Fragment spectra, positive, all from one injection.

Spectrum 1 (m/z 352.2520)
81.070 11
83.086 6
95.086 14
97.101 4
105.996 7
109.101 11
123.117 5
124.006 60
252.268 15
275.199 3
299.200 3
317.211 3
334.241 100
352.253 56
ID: Low-mass fragments fit 123.117 C9H15+, 109.101 C8H13+, 95.086 C7H11+, 83.086 C6H11+, 81.070 C6H9+. Retention 585 s.

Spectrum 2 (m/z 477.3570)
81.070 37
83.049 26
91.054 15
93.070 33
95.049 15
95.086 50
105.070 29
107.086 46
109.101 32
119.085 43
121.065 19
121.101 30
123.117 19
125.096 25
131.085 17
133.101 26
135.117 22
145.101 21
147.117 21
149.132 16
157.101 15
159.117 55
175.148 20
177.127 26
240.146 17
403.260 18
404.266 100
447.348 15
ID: Low-mass fragments fit 159.117 C12H15+, 119.085 C9H11+, 107.086 C8H11+, 95.086 C7H11+, 81.070 C6H9+. Retention 586 s.

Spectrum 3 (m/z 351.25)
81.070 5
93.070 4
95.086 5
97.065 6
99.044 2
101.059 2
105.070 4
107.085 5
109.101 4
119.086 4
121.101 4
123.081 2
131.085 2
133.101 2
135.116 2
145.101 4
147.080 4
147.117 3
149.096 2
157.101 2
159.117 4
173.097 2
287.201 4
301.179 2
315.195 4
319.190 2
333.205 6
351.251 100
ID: Low-mass fragments fit 121.101 C9H13+, 107.085 C8H11+, 97.065 C6H9O+, 95.086 C7H11+, 81.070 C6H9+. Retention 586 s.

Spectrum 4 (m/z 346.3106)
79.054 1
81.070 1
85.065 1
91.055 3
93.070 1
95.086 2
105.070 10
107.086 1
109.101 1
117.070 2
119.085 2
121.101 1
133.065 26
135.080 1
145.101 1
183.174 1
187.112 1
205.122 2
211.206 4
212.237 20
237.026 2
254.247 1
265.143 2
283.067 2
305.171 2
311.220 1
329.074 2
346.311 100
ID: Low-mass fragments fit 119.085 C9H11+, 117.070 C9H9+, 105.070 C8H9+, 95.086 C7H11+, 91.055 C7H7+. Retention 587 s.

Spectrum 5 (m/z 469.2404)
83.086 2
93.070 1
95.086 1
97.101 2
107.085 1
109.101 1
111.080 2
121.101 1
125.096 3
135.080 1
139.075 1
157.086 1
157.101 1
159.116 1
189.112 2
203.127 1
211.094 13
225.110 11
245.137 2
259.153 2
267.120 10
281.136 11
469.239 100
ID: Low-mass fragments fit 157.086 C8H13O3+, 125.096 C8H13O+, 97.101 C7H13+, 93.070 C7H9+, 83.086 C6H11+. Retention 589 s.

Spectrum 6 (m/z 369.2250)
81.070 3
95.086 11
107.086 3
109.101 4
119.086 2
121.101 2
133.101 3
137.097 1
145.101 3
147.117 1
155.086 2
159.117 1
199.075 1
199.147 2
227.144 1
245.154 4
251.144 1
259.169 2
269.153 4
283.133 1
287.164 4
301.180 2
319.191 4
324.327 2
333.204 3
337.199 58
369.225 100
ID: Low-mass fragments fit 133.101 C10H13+, 109.101 C8H13+, 107.086 C8H11+, 95.086 C7H11+, 81.070 C6H9+. Retention 590 s.

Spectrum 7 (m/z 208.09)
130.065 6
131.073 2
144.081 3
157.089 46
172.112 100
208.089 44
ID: Low-mass fragments fit 172.112 C12H14N+, 130.065 C9H8N+. Retention 590 s.

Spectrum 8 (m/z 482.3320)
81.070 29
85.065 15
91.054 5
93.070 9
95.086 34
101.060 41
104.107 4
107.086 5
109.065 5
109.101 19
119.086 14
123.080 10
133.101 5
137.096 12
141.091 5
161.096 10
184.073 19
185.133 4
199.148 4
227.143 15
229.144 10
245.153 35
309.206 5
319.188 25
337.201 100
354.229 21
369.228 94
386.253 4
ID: Low-mass fragments fit 109.101 C8H13+, 101.060 C5H9O2+, 95.086 C7H11+, 85.065 C5H9O+, 81.070 C6H9+. Retention 591 s.

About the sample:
Source given for the study: environmental samples
Instrument: Q Exactive
Sample metadata: extract: PPL solid phase extraction; material: coral reef seawater dissolved organic matter; setting: coral reef
Study: Coral Reef DOM - HRAMP
